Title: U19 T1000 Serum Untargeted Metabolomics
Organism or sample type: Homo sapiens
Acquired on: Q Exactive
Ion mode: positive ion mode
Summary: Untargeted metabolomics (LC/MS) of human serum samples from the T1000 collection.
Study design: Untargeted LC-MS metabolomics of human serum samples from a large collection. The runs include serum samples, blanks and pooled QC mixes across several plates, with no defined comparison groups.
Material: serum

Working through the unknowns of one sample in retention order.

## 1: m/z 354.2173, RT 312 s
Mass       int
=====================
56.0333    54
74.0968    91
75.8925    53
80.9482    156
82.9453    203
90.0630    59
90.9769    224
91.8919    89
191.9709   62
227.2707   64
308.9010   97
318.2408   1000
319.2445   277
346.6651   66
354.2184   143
Precursor loses HCl to 318.2408. Fragments with one fitting formula: 74.0968 C4H12N+.

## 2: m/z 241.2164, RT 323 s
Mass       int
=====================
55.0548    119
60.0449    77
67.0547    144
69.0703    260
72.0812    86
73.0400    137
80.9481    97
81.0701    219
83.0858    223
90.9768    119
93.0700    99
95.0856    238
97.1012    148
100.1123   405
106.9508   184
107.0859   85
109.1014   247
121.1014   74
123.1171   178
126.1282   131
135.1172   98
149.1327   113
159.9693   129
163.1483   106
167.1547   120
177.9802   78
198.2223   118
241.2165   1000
C15H29O2+; most likely C15H28O2 as [M+H]+. No structure assigned.
Peak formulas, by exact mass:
- 241.2165 precursor
- 163.1483 C12H19+ (C3H10O2 lost)
- 123.1171 C9H15+
- 121.1014 C9H13+
- 109.1014 C8H13+
- 107.0859 C8H11+
- 97.1012 C7H13+
- 95.0856 C7H11+
- 93.0700 C7H9+
- 83.0858 C6H11+
- 81.0701 C6H9+
- 69.0703 C5H9+
- 67.0547 C5H7+
- 55.0548 C4H7+

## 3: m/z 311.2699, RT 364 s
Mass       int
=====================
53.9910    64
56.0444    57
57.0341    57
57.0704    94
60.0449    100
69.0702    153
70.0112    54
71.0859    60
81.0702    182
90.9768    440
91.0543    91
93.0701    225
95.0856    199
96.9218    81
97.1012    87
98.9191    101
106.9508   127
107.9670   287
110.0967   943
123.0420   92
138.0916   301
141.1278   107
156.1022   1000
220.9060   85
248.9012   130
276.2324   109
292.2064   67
Tentative composition C18H35N2O2+.
Peak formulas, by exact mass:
- 276.2324 C18H30NO+ (H2O + NH3 lost)
- 156.1022 C8H14NO2+
- 141.1278 C9H17O+
- 138.0916 C8H12NO+
- 110.0967 C7H12N+
- 97.1012 C7H13+
- 95.0856 C7H11+
- 93.0701 C7H9+
- 91.0543 C7H7+
- 81.0702 C6H9+
- 71.0859 C5H11+
- 69.0702 C5H9+
- 60.0449 C2H6NO+
- 57.0704 C4H9+
- 57.0341 C3H5O+

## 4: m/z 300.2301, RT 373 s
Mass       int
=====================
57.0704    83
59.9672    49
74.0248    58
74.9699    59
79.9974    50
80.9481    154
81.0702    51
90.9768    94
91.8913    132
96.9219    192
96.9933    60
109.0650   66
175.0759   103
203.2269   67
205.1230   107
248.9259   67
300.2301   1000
Tentative composition C18H31NNaO+. This ion alone may not settle the call.

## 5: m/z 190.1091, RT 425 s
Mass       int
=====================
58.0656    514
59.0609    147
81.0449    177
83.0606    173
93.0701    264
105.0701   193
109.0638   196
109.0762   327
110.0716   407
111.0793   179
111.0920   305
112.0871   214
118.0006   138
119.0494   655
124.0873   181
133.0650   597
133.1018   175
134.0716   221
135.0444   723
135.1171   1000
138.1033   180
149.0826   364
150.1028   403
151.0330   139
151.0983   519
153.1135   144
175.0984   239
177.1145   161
Composition C9H12N5+; not identified further. This scan alone may not settle the call.

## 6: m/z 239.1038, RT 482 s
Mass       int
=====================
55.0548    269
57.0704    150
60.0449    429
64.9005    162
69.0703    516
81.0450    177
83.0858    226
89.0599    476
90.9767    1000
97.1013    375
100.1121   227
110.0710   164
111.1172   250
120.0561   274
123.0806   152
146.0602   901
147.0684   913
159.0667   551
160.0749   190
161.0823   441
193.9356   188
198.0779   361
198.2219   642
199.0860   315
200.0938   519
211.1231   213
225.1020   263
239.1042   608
Fragments with one fitting formula: 159.0667 C8H7N4+, 123.0806 C8H11O+, 120.0561 C6H6N3+, 111.1172 C8H15+, 97.1013 C7H13+, 89.0599 C4H9O2+, 83.0858 C6H11+, 81.0450 C4H5N2+, 69.0703 C5H9+, 60.0449 C2H6NO+, 57.0704 C4H9+, 55.0548 C4H7+.
